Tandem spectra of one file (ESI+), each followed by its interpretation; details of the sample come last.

add_spectrum(title="F1", precursor_mz=242.1861, mz_array=np.array([58.987,72.081,84.081,85.040,86.097,112.076,113.108,114.939,141.102,152.145,197.166,225.160,242.187]), intensity_array=np.array([250,241,999,338,591,297,272,223,386,269,402,943,301]), ann=["","C4H10N+ (C8H14N2O2 lost)","C5H10N+ (C7H14N2O2 lost)","C3H5N2O+ (C9H19NO lost)","C5H12N+ (C7H12N2O2 lost)","C6H10NO+ (C6H14N2O lost)","C6H13N2+ (C6H11NO2 lost)","","C7H13N2O+ (C5H11NO lost)","","C11H21N2O+ (CH3NO lost)","C12H21N2O2+ (NH3 lost)","C12H24N3O2+ precursor"])
Ion C12H24N3O2+, likely [M+H]+ of C12H23N3O2; structure open. (p = 0.73). It comes off at 16.6 min. Collision energy 50.
Ranked candidates for C12H23N3O2 [M+H]+: 3-(4-aminobutyl)-6-(2-methylpropyl)piperazine-2,5-dione, CC(C)CC1NC(=O)C(CCCCN)NC1=O 34%; 3-(4-aminobutyl)-6-[(2S)-butan-2-yl]piperazine-2,5-dione, CCC(C)C1NC(=O)C(CCCCN)NC1=O (in silico) 12%; something else 54%

add_spectrum(title="F2", precursor_mz=175.1188, mz_array=np.array([60.056,65.001,70.065,72.081,84.081,112.076]), intensity_array=np.array([354,206,999,391,898,665]), ann=["","","C4H8N+ (C2H7N3O2 lost)","C4H10N+ (C2H5N3O2 lost)","C5H10N+ (CH5N3O2 lost)",""])
Likely Arginine, NC(N)=NCCCC(N)C(=O)O (C6H14N4O2, [M+H]+). (p = 0.75) The spectrum may be mixed. It comes off at 16.6 min. Collision energy 50.
Ranked candidates for C6H14N4O2 [M+H]+: Arginine, NC(N)=NCCCC(N)C(=O)O 75%; something else 25%

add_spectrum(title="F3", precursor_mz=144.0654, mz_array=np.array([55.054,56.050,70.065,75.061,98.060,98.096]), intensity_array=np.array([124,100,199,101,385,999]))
Ion C6H10NO3+, likely [M+H]+ of C6H9NO3; structure open. Much of the strong signal is not assigned to this ion. The spectrum may be mixed. It comes off at 16.6 min. Collision energy 50.

add_spectrum(title="F4", precursor_charge="1+", precursor_mz=104.0705, mz_array=np.array([56.049,57.033,58.065,61.011,74.060,87.044,104.071]), intensity_array=np.array([999,58,107,634,60,100,93]), ann=["C3H6N+ (CH4O2 lost)","C3H5O+ (CH5NO lost)","C3H8N+ (CH2O2 lost)","","C3H8NO+ (CH2O lost)","C4H7O2+ (NH3 lost)","C4H10NO2+ precursor"])
Ion C4H10NO2+, likely [M+H]+ of C4H9NO2; structure open. (p = 0.86). It comes off at 16.6 min. Collision energy 50.
Ranked candidates for C4H9NO2 [M+H]+: (3-aminooxetan-3-yl)methanol, NC1(CO)COC1 11%; something else 89%

add_spectrum(title="F5", precursor_charge="1+", precursor_mz=447.2348, mz_array=np.array([61.949,83.060,84.081,94.088,107.855,110.071,156.077,231.125,301.127,319.141,336.251]), intensity_array=np.array([49,67,431,50,58,999,95,193,65,123,60]), ann=["","C4H7N2+","C5H10N+","","","C5H8N3+","C6H10N3O2+","C14H17NO2+•","","C17H21NO5+•",""])
Likely NCCCCC(N)C(=O)NC(Cc1cnc[nH]1)C(=O)NC(Cc1ccc(O)cc1)C(=O)O or a close isomer (C21H30N6O5, [M+H]+). Class: Polypeptides. (p = 0.73). It comes off at 16.6 min. Collision energy 50.
Ranked candidates for C21H30N6O5 [M+H]+: NCCCCC(N)C(=O)NC(Cc1cnc[nH]1)C(=O)NC(Cc1ccc(O)cc1)C(=O)O 73%; something else 27%

add_spectrum(title="F6", precursor_charge="1+", precursor_mz=245.1858, mz_array=np.array([69.070,70.065,84.081,86.096,98.060,109.106,120.082]), intensity_array=np.array([91,264,71,999,67,43,78]), ann=["C5H9+ (C7H16N2O3 lost)","C4H8N+ (C8H17NO3 lost)","C5H10N+ (C7H15NO3 lost)","C5H12N+ (C7H13NO3 lost)","C5H8NO+ (C7H17NO2 lost)","",""])
Tentatively H-Leu-Ile-OH, CCC(C)C(NC(=O)C(N)CC(C)C)C(=O)O or a related isomer (C12H24N2O3, [M+H]+). Class: Carboxylic acids and derivatives. (p = 0.57). It comes off at 16.6 min. Collision energy 50.

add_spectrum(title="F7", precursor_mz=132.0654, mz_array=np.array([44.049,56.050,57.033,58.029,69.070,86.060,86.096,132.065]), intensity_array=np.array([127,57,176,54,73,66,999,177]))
Composition C5H10NO3+; not identified further. Much of the strong signal is not assigned to this ion. The spectrum may be mixed. It comes off at 16.6 min. Collision energy 50.

add_spectrum(title="F8", precursor_charge="1+", precursor_mz=413.2141, mz_array=np.array([83.060,84.081,85.085,93.045,110.071,111.075,129.103,254.908]), intensity_array=np.array([102,310,117,107,999,421,187,85]), ann=["C4H7N2+","C5H10N+","","C5H5N2+","C5H8N3+","","C6H13N2O+",""])
Tentatively NCCCCC(NC(=O)C(N)Cc1cnc[nH]1)C(=O)NC(CCC(=O)O)C(=O)O or a related isomer (C17H28N6O6, [M+H]+). (p = 0.52). It comes off at 16.6 min. Collision energy 50.

add_spectrum(title="F9", precursor_mz=225.1267, mz_array=np.array([58.065,84.044,86.097,106.977,111.055,168.069,225.126]), intensity_array=np.array([999,945,900,317,384,677,381]), ann=["C3H8N+ (C5H13NO3S lost)","C4H6NO+ (C4H15NO2S lost)","C5H12N+ (C3H9NO3S lost)","","C5H7N2O+ (C3H14O2S lost)","C5H14NO3S+ (C3H7N lost)","C8H21N2O3S+ precursor"])
Composition C8H21N2O3S+; not identified further. This scan alone may not settle the call. (p = 0.98) The spectrum may be mixed. It comes off at 16.6 min. Collision energy 50.
Ranked candidates for C8H21N2O3S [M]+: 3-aminopropyl-dimethyl-(3-sulfopropyl)azanium, C[N+](C)(CCCN)CCCS(=O)(=O)O 30%; something else 70%

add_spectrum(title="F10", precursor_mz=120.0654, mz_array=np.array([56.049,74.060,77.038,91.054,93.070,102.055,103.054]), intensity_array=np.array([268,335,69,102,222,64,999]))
Composition C4H10NO3+; not identified further. It comes off at 16.6 min. Collision energy 50.

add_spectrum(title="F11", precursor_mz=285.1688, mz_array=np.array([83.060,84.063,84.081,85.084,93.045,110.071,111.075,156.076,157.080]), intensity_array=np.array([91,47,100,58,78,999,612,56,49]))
By mass alone: 110.071 C5H8N3+, 93.045 C5H5N2+, 84.081 C5H10N+, 83.060 C4H7N2+. The spectrum may be mixed. It comes off at 16.6 min. Collision energy 50.

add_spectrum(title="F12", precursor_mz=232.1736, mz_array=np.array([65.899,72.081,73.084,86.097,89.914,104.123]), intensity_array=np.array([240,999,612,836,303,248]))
Tentatively ValylIsoleucine, CCC(C)C(NC(=O)C(N)C(C)C)C(=O)O or a related isomer (C11H22N2O3, [M+H]+). Class: Carboxylic acids and derivatives. The selected precursor is its M+1 isotope peak. (p = 0.51). It comes off at 16.6 min. Collision energy 50.

add_spectrum(title="F13", precursor_charge="1+", precursor_mz=374.2760, mz_array=np.array([72.081,84.081,129.102,130.086,135.990,147.113,183.151,246.182,374.280]), intensity_array=np.array([105,999,546,93,40,135,47,76,51]), ann=["C4H10N+","C5H10N+","C6H13N2O+","C6H12NO2+","","C6H15N2O2+","","C11H24N3O3+ (C6H12N2O lost)","C17H36N5O4+ precursor"])
Tentatively lysylvalyllysine, CC(C)C(NC(=O)C(N)CCCCN)C(=O)NC(CCCCN)C(=O)O or a related isomer (C17H35N5O4, [M+H]+). (p = 0.52). It comes off at 16.6 min. Collision energy 50.
Ranked candidates for C17H35N5O4 [M+H]+: lysylvalyllysine, CC(C)C(NC(=O)C(N)CCCCN)C(=O)NC(CCCCN)C(=O)O 52%; something else 48%

add_spectrum(title="F14", precursor_mz=243.1339, mz_array=np.array([84.044,84.081,86.096,98.060,98.096]), intensity_array=np.array([219,739,235,328,999]), ann=["C4H6NO+ (C7H13NO3 lost)","C5H10N+ (C6H9NO4 lost)","C5H12N+ (C6H7NO4 lost)","C5H8NO+ (C6H11NO3 lost)","C6H12N+ (C5H7NO4 lost)"])
Best ion formula, uncertain: C11H19N2O4+. (p = 0.88) The spectrum may be mixed. It comes off at 16.6 min. Collision energy 50.

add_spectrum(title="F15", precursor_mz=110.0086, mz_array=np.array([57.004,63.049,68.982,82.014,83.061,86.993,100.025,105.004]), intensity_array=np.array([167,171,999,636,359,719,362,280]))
Likely magnesium adduct ion: MgC3H4NO2+. (p = 0.80). It comes off at 16.6 min. Collision energy 50.

add_spectrum(title="F16", precursor_mz=133.0316, mz_array=np.array([44.979,53.039,57.033,58.995,61.011,77.006,85.011,87.026,87.099,105.000,133.032]), intensity_array=np.array([291,86,118,139,945,80,134,999,306,76,276]), ann=["CHS+ (C4H8O2 lost)","C4H5+ (CH4O2S lost)","C3H5O+ (C2H4OS lost)","C2H3S+ (C3H6O2 lost)","C2H5S+ (C3H4O2 lost)","C2H5OS+ (C3H4O lost)","C4H5S+ (CH4O2 lost)","C4H7S+ (CH2O2 lost)","","C3H5O2S+ (C2H4 lost)","C5H9O2S+ precursor"])
Ion C5H9O2S+, likely [M+H]+ of C5H8O2S; structure open. (p = 0.73) The spectrum may be mixed. It comes off at 16.7 min. Collision energy 50.
Ranked candidates for C5H8O2S [M+H]+: 3-methylsulfanyloxolan-2-one, CSC1CCOC1=O 19%; something else 81%

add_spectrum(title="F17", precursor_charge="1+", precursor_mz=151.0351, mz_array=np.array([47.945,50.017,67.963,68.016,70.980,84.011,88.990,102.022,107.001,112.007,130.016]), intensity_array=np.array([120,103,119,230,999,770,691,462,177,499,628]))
Likely magnesium adduct ion: MgC5H7N2O2+. This scan alone may not settle the call. (p = 0.77). It comes off at 16.7 min. Collision energy 50.

add_spectrum(title="F18", precursor_mz=225.1232, mz_array=np.array([58.065,70.065,84.044,86.060,86.096,111.056,115.889,145.985,168.069,191.990,194.039,201.974,219.985,225.125]), intensity_array=np.array([999,249,645,295,472,230,209,248,750,296,225,310,367,269]), ann=["C3H8N+ (C8H9NO3 lost)","C4H8N+ (C7H9NO3 lost)","C4H6NO+ (C7H11NO2 lost)","C4H8NO+ (C7H9NO2 lost)","C5H12N+ (C6H5NO3 lost)","C5H7N2O+ (C6H10O2 lost)","","","","","","","","C11H17N2O3+ precursor"])
Best ion formula, uncertain: C11H17N2O3+. (p = 0.65) The spectrum may be mixed. It comes off at 16.7 min. Collision energy 50.

add_spectrum(title="F19", precursor_charge="1+", precursor_mz=104.0706, mz_array=np.array([41.038,56.049,57.034,58.065,61.011,69.034,74.060,104.071]), intensity_array=np.array([43,999,58,115,549,44,52,74]), ann=["C3H5+ (CH5NO2 lost)","C3H6N+ (CH4O2 lost)","C3H5O+ (CH5NO lost)","C3H8N+ (CH2O2 lost)","","C4H5O+ (H2O + NH3 lost)","C3H8NO+ (CH2O lost)","C4H10NO2+ precursor"])
Ion C4H10NO2+, likely [M+H]+ of C4H9NO2; structure open. (p = 0.86). It comes off at 16.7 min. Collision energy 50.
Ranked candidates for C4H9NO2 [M+H]+: (3-aminooxetan-3-yl)methanol, NC1(CO)COC1 11%; something else 89%

add_spectrum(title="F20", precursor_charge="1+", precursor_mz=245.1860, mz_array=np.array([70.065,84.081,86.096,98.060,120.081,185.803,186.823,209.961]), intensity_array=np.array([155,58,999,43,62,48,42,41]), ann=["C4H8N+ (C8H17NO3 lost)","C5H10N+ (C7H15NO3 lost)","C5H12N+ (C7H13NO3 lost)","C5H8NO+ (C7H17NO2 lost)","C8H10N+ (C4H15NO3 lost)","","",""])
Tentatively H-Leu-Ile-OH, CCC(C)C(NC(=O)C(N)CC(C)C)C(=O)O or a related isomer (C12H24N2O3, [M+H]+). Class: Carboxylic acids and derivatives. (p = 0.56). It comes off at 16.7 min. Collision energy 50.

add_spectrum(title="F21", precursor_mz=257.1495, mz_array=np.array([67.054,70.065,94.963,98.060,98.096,120.838,223.145]), intensity_array=np.array([89,218,80,271,999,82,112]), ann=["C5H7+ (C7H14N2O4 lost)","C4H8N+ (C8H13NO4 lost)","","C5H8NO+ (C7H13NO3 lost)","C6H12N+ (C6H9NO4 lost)","",""])
Ion C12H21N2O4+, likely [M+H]+ of C12H20N2O4; structure open. (p = 0.73). It comes off at 16.7 min. Collision energy 50.
Ranked candidates for C12H20N2O4 [M+H]+: CCC(C)C(NC(=O)CN1CCCC1=O)C(=O)O 10%; CC(C)CC(NC(=O)C1CCCN1C=O)C(=O)O (in silico) 6%; CCC(C)C(NC(=O)C1CCCN1C=O)C(=O)O (in silico) 5%; CC(C)CC(NC(=O)CN1CCCC1=O)C(=O)O 3%; something else 76%

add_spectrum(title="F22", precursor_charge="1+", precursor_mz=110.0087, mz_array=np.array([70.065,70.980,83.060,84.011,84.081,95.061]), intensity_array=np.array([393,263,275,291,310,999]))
Likely magnesium adduct ion: MgC3H4NO2+. This scan alone may not settle the call. (p = 0.79). It comes off at 16.7 min. Collision energy 50.

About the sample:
Sample origin: Escherichia coli
Instrument: Thermo Orbitrap Exploris 240
This injection: material: culture supernatant; dose: 4x MIC; time: 4 h; strain: clinical isolate
Title: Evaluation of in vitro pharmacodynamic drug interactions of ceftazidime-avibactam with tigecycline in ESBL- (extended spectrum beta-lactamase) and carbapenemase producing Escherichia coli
